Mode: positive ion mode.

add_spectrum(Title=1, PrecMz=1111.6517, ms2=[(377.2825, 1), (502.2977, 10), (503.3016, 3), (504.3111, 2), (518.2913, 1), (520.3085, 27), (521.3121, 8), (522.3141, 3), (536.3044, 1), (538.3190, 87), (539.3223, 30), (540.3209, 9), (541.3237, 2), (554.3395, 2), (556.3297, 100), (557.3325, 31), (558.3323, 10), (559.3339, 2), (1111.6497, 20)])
The ion is C58H99N2O14S2+. This ion alone may not settle the call. Some main peaks are unassigned, so the spectrum may be mixed. Elutes at 265 s.

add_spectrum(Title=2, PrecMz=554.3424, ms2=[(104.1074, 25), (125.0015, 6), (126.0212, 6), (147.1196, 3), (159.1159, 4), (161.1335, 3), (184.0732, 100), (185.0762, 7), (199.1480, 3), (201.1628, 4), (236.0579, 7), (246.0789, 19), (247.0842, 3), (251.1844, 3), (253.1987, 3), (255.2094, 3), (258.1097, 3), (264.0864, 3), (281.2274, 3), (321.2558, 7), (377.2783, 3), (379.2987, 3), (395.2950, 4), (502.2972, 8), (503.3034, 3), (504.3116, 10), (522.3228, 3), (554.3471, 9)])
A weak lead: LPS 20:0, C26H52NO9P, [M+H]+. The call may need more than this one scan. (p = 0.55). Elutes at 292 s.
Fragment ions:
  554.3471 = C26H53NO9P+ (precursor)
  321.2558 = C17H38O3P+
  104.1074 = C5H14NO+

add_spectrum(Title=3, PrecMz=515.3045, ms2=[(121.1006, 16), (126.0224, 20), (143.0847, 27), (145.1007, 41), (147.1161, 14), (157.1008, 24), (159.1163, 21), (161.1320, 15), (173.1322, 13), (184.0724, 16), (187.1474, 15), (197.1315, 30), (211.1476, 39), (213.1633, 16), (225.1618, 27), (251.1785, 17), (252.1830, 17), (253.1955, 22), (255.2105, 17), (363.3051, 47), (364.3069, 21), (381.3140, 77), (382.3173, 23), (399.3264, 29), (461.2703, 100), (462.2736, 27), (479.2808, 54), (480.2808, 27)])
Ion formula probably C27H47O7S+. This ion alone may not settle the call. Elutes at 259 s.

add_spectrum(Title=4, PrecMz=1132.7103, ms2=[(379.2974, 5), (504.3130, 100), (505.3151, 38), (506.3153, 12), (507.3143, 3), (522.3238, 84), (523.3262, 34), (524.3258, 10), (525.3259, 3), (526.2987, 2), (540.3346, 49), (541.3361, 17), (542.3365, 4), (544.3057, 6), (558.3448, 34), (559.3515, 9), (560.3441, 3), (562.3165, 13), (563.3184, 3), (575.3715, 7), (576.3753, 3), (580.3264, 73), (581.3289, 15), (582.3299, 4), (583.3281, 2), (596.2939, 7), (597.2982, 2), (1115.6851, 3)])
The ion is C58H106N3O14S2+. This ion alone may not settle the call. Some main peaks are unassigned, so the spectrum may be mixed. Elutes at 285 s.

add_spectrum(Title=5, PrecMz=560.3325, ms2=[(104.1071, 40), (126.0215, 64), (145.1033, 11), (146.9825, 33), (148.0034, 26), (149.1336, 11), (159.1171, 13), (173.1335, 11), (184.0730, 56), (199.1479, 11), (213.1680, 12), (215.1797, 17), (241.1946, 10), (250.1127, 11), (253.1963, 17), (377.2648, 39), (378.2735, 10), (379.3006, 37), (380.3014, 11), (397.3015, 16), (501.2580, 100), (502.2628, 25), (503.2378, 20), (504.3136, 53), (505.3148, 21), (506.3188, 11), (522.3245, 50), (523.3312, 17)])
Probably LPC 18:1;O, C26H52NO8P, as [M+Na]+. (p = 0.74). Elutes at 297 s.
Fragment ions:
  501.2580 = C23H43NaO8P+ loss of C3H9N
  253.1963 = C19H25+
  241.1946 = C18H25+
  215.1797 = C16H23+
  199.1479 = C15H19+
  173.1335 = C13H17+
  159.1171 = C12H15+
  149.1336 = C11H17+
  146.9825 = C2H5NaO4P+
  104.1071 = C5H14NO+

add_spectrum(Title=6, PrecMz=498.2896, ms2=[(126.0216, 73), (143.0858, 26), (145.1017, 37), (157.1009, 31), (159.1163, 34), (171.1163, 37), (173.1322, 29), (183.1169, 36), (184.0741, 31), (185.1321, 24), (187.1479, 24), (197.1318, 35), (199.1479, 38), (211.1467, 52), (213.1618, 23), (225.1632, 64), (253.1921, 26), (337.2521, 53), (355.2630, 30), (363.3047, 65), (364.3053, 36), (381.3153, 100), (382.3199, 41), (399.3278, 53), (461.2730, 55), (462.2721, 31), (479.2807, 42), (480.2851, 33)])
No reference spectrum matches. No confident formula. By mass alone: 173.1322 C13H17+, 171.1163 C13H15+, 157.1009 C12H13+, 145.1017 C11H13+, 143.0858 C11H11+. Elutes at 259 s.

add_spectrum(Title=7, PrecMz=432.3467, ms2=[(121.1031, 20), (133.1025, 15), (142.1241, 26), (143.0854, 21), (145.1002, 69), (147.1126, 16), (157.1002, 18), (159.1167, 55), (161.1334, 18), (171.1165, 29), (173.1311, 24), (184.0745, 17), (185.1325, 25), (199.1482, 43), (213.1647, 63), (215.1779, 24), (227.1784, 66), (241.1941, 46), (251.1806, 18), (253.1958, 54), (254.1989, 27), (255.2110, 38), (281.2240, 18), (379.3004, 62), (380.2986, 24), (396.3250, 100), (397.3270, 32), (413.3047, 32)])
Ion formula probably C27H46NO3+. Elutes at 311 s.

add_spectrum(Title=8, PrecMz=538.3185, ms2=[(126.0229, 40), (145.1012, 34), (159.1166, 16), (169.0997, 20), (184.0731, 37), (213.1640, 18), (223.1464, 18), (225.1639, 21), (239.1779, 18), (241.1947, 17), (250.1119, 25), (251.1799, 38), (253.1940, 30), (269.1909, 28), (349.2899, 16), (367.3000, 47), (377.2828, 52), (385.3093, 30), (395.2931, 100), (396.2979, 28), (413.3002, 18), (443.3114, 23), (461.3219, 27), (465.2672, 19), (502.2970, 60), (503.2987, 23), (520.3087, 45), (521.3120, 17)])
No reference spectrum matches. No confident formula. Precursor loses H2O to 520.3087, 2 H2O to 502.2970. By mass alone: 159.1166 C12H15+, 145.1012 C11H13+. Elutes at 263 s.

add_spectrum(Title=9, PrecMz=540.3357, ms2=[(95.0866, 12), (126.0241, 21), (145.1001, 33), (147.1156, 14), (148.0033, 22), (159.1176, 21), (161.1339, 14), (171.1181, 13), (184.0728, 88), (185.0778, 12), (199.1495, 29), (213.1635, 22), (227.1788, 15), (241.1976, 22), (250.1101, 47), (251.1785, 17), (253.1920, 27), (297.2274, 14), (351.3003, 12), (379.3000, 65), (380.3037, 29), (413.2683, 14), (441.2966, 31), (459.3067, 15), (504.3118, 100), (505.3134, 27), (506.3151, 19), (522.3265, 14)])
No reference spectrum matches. No confident formula. Precursor loses H2O to 522.3265. Elutes at 254 s.

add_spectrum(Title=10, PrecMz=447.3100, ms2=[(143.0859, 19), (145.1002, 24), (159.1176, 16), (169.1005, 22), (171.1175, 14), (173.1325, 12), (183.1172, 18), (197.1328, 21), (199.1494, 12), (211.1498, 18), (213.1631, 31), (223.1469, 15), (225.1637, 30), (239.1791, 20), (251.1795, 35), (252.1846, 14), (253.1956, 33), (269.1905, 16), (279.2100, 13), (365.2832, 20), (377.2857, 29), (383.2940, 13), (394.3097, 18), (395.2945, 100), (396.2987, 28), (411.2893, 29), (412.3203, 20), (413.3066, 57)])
The ion is C27H43O5+. A better scan would help confirm this. Elutes at 292 s.

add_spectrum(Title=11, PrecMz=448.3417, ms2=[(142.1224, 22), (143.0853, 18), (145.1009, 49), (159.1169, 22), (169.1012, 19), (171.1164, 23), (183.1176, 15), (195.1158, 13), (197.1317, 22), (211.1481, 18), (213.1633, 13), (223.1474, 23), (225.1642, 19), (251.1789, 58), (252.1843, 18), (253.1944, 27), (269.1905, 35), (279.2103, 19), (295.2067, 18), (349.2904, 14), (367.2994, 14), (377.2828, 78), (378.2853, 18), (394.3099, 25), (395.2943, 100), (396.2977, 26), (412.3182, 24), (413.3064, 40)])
Ion formula probably C27H46NO4+. Likely class: Steroids and steroid derivatives. (p = 0.86). Elutes at 293 s.
Fragment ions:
  413.3064 = C27H41O3+ loss of H2O + NH3
  395.2943 = C27H39O2+ loss of 2 H2O + NH3
  394.3099 = C27H40NO+ loss of 3 H2O
  377.2828 = C27H37O+ loss of H9NO3
  367.2994 = C26H39O+ loss of CH7NO3
  349.2904 = C26H37+ loss of CH9NO4
  225.1642 = C17H21+
  223.1474 = C17H19+
  213.1633 = C16H21+
  211.1481 = C16H19+
  197.1317 = C15H17+
  183.1176 = C14H15+
  171.1164 = C13H15+
  169.1012 = C13H13+
  159.1169 = C12H15+
  145.1009 = C11H13+
  143.0853 = C11H11+
  142.1224 = C8H16NO+

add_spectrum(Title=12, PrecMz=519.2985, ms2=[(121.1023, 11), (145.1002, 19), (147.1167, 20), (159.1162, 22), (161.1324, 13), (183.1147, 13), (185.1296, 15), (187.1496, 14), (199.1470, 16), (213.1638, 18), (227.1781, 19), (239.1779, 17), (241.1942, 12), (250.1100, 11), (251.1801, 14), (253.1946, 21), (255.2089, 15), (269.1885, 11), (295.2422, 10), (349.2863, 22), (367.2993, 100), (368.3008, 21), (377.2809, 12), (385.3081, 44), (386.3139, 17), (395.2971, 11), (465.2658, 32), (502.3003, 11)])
Ion C26H47O8S+, likely [M+H]+ of C26H46O8S; structure open. Elutes at 264 s.

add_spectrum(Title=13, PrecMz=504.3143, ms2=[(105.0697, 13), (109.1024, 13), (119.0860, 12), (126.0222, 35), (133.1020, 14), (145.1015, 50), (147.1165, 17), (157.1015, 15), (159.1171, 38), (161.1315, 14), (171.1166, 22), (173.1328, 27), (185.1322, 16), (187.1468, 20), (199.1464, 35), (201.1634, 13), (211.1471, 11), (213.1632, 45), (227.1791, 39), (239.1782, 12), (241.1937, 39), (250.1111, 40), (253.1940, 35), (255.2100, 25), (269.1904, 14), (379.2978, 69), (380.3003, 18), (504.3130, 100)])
The ion is C29H46NO4S+. This ion alone may not settle the call. (p = 0.95). Elutes at 274 s.
Fragment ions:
  504.3130 = C29H46NO4S+ (precursor)
  269.1904 = C19H25O+
  255.2100 = C19H27+
  250.1111 = C10H20NO4S+
  227.1791 = C17H23+
  213.1632 = C16H21+
  201.1634 = C15H21+
  185.1322 = C14H17+
  173.1328 = C13H17+
  171.1166 = C13H15+
  159.1171 = C12H15+
  157.1015 = C12H13+
  147.1165 = C11H15+
  145.1015 = C11H13+
  133.1020 = C10H13+
  126.0222 = C2H8NO3S+
  119.0860 = C9H11+
  105.0697 = C8H9+

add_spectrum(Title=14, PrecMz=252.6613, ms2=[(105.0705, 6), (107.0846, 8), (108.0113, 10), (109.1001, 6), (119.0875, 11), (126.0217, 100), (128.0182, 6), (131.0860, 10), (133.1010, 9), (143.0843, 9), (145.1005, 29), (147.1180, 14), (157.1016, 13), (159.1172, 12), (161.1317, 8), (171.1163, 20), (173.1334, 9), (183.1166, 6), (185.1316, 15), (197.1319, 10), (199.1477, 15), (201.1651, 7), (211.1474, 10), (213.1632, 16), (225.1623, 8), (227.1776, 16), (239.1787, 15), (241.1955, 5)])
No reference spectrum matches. No confident formula. Elutes at 276 s.

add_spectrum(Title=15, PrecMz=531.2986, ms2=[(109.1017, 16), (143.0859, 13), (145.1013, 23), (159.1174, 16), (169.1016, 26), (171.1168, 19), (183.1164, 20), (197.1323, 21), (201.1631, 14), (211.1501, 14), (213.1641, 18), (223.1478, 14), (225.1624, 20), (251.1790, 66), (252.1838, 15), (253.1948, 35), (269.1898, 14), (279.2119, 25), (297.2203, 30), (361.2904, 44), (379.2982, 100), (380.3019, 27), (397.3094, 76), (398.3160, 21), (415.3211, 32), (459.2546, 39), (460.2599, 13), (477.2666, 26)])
The ion is C27H47O8S+. Elutes at 262 s.

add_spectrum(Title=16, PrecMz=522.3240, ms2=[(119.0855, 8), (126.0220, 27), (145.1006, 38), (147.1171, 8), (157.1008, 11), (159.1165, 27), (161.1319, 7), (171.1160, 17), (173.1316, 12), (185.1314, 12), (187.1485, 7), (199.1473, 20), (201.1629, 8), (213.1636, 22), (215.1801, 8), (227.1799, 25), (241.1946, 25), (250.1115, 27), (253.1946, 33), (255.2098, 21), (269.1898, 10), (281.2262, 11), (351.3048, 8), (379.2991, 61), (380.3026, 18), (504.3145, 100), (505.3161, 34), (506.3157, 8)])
Ion C29H48NO5S+, likely [M+H-2H2O]+ of C29H51NO7S; structure open. Likely class: Steroids and steroid derivatives. (p = 0.87). Elutes at 270 s.
Candidates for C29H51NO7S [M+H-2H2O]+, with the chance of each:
  CC(CCCC(C)C1CCC2C3C(O)CC4CC(O)CCC4(C)C3CC(O)C12C)C(=O)NCCS(=O)(=O)O (0.45)
  none of these (0.55)
Fragment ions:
  504.3145 = C29H46NO4S+ loss of H2O
  379.2991 = C27H39O+
  351.3048 = C26H39+
  281.2262 = C21H29+
  269.1898 = C19H25O+
  253.1946 = C19H25+
  250.1115 = C10H20NO4S+
  241.1946 = C18H25+
  227.1799 = C17H23+
  215.1801 = C16H23+
  213.1636 = C16H21+
  199.1473 = C15H19+
  187.1485 = C14H19+
  173.1316 = C13H17+
  171.1160 = C13H15+
  161.1319 = C12H17+
  159.1165 = C12H15+
  157.1008 = C12H13+
  147.1171 = C11H15+
  145.1006 = C11H13+
  126.0220 = C2H8NO3S+
  119.0855 = C9H11+

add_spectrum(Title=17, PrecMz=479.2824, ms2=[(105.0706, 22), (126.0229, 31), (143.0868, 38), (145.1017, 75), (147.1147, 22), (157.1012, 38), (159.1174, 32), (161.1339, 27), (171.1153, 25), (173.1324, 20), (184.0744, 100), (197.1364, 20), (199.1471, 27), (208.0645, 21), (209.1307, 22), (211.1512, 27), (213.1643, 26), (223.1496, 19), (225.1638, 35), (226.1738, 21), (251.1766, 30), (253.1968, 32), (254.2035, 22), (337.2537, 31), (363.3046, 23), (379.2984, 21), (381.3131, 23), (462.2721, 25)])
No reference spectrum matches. No confident formula. By mass alone: 173.1324 C13H17+, 159.1174 C12H15+, 157.1012 C12H13+, 145.1017 C11H13+, 105.0706 C8H9+. Elutes at 261 s.

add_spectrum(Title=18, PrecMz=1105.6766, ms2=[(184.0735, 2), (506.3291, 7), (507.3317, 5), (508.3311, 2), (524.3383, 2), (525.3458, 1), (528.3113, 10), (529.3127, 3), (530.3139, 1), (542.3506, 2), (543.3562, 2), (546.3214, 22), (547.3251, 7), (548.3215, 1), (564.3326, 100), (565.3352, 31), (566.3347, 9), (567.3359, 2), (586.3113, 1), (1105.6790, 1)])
Ion formula probably C58H102N2NaO12S2+. Some main peaks are unassigned, so the spectrum may be mixed. Elutes at 319 s.

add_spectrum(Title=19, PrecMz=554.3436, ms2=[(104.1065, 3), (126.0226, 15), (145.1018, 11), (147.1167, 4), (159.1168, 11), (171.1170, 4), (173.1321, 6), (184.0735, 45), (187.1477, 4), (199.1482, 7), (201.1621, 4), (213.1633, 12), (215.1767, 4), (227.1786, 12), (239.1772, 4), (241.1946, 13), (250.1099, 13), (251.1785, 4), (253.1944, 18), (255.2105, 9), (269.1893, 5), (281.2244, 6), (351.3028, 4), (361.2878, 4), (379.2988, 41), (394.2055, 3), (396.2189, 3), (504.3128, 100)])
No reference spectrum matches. No confident formula. By mass alone: 173.1321 C13H17+, 159.1168 C12H15+, 145.1018 C11H13+. Elutes at 288 s.

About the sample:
Organism listed for the study: Chordata
Acquired on: maXis
This injection: extract: methanol (100%); material: feces (bile acid extract); animal group: reptile; method: C18 reverse phase, ESI positive, maXis Impact HD; health: no disease reported
Data set: TEST Bile Acids
